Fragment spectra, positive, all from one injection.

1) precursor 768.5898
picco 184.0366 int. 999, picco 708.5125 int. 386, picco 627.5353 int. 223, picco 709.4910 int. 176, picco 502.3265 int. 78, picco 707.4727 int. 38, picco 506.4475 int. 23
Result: Ion C44H83NO7P+, likely [M+H]+ of C44H82NO7P; structure open. RT 20.4 min.
Peak assignments: 627.5353 = C41H71O4+; 184.0366 = C4H11NO5P+

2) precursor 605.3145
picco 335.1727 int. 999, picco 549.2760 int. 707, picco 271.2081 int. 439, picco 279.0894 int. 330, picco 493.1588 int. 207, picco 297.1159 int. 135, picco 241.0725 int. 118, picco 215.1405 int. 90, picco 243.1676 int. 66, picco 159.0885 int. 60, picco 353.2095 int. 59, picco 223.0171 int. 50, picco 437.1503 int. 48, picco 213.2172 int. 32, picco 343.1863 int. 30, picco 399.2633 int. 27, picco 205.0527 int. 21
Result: The ion is C33H51O6P2+. A better scan would help confirm this. RT 20.6 min.

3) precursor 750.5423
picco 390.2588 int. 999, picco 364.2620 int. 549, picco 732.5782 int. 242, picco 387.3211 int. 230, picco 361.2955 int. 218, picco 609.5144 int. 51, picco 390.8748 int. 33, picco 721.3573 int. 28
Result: Ion formula probably C43H77NO7P+. A better scan would help confirm this. RT 20.4 min.

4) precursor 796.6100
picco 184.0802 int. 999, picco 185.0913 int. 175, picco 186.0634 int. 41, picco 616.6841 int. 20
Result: Ion formula probably C46H85NO7P+. The selected precursor is its M+2 isotope peak. RT 20.3 min.

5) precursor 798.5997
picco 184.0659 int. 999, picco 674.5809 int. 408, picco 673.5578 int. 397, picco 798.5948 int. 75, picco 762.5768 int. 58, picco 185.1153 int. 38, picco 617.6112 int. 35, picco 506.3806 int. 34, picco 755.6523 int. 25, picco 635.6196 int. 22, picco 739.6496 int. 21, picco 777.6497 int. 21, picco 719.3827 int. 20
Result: Ion formula probably C45H85NO8P+. A better scan would help confirm this. RT 20.3 min.

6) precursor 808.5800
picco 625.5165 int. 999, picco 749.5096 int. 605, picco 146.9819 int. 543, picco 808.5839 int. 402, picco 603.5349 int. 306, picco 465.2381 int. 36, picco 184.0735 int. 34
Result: Ion formula probably C44H84NNaO8P+. RT 21.0 min.
Peak assignments: 808.5839 = precursor; 749.5096 = C41H75NaO8P+; 146.9819 = C2H5NaO4P+

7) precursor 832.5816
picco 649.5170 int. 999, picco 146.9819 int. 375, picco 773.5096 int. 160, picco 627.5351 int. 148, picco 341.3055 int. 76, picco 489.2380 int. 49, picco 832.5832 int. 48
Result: A weak lead: PC 38:4, C46H84NO8P, [M+Na]+. RT 20.8 min.
Peak assignments: 832.5832 = precursor; 773.5096 = C43H75NaO8P+; 489.2380 = C25H39NaO6P+; 341.3055 = C21H41O3+; 146.9819 = C2H5NaO4P+

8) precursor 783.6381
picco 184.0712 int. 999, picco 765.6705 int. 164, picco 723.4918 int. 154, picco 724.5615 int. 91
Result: Ion formula probably C45H88N2O6P+. RT 20.9 min.

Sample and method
Mass spectrometer: LTQ Velos ETD
Study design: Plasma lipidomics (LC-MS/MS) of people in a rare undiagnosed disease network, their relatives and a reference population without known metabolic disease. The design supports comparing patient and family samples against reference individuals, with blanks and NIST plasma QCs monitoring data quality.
Run type: pooled QC
Method: LC-MS/MS lipidomics positive mode
Project: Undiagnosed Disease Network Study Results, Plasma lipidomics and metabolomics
